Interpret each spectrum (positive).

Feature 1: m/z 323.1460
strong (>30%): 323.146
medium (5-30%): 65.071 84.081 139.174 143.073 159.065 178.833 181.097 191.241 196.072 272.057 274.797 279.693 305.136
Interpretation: [M+H]+ of C13H18N6O4; best candidate, uncertain: CCN(CC)CCNc1n[n+]([O-])c2cc([N+](=O)[O-])ccc2[n+]1[O-]. A better scan would help confirm this. Elutes at 131 s.
Chance of each structure for C13H18N6O4 [M+H]+: 63% CCN(CC)CCNc1n[n+]([O-])c2cc([N+](=O)[O-])ccc2[n+]1[O-]; 37% none of these
Peak formulas, by exact mass: m/z 84.081 C5H10N+; m/z 143.073 C10H9N+•; m/z 159.065 C7H11O4+ (C6H8N6 lost); m/z 181.097 C9H13N2O2+ (C4H6N4O2 lost); m/z 196.072 C8H10N3O3+ (C5H9N3O lost); m/z 305.136 C13H17N6O3+ (H2O lost); m/z 323.146 precursor

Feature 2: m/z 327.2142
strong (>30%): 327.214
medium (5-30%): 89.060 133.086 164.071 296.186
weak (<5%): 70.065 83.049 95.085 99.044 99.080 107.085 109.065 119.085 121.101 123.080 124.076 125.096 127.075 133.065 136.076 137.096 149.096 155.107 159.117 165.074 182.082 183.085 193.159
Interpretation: By mass alone: 159.117 C12H15+, 136.076 C8H10NO+, 133.086 C6H13O3+, 127.075 C7H11O2+, 125.096 C8H13O+, 124.076 C7H10NO+, 123.080 C8H11O+, 121.101 C9H13+, 119.085 C9H11+, 109.065 C7H9O+, 107.085 C8H11+, 99.080 C6H11O+, 99.044 C5H7O2+, 95.085 C7H11+, 89.060 C4H9O2+, 83.049 C5H7O+, 70.065 C4H8N+. Formula: undetermined. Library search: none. Elutes at 162 s.

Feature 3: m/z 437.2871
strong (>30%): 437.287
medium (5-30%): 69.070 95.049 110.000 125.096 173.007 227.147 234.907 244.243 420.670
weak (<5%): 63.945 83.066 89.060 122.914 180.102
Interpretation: By mass alone: 125.096 C8H13O+, 95.049 C6H7O+, 89.060 C4H9O2+, 69.070 C5H9+. Formula: undetermined. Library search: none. Elutes at 220 s.
